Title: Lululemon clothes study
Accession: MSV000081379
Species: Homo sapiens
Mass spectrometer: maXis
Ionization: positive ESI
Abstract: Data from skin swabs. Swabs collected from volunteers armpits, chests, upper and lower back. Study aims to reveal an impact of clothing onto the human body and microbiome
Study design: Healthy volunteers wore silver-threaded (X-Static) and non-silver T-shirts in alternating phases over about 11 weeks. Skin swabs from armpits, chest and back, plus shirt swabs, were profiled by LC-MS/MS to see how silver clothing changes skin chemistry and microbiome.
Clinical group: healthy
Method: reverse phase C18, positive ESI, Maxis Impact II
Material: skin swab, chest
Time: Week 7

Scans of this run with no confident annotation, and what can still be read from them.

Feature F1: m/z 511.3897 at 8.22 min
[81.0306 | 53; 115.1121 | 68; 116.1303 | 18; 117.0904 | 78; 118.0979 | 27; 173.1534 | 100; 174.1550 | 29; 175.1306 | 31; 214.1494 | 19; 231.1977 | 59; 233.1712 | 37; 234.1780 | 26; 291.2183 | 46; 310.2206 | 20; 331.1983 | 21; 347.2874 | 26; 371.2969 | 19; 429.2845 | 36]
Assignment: Fragments with one fitting formula: 118.0979 C4H12N3O+.

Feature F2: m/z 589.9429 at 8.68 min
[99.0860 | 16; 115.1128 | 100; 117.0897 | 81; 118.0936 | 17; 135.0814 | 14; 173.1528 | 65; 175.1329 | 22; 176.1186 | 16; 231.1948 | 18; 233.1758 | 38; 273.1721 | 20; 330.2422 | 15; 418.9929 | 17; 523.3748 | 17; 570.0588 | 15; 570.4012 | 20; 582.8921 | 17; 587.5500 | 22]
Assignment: Unassigned.

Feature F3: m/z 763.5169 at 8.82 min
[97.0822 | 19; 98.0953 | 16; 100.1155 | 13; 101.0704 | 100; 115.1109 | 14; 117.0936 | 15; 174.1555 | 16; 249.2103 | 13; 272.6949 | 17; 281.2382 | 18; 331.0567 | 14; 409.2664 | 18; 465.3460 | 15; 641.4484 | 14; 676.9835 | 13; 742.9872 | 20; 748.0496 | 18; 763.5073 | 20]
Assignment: Fragments with one fitting formula: 101.0704 C4H9N2O+, 98.0953 C6H12N+.
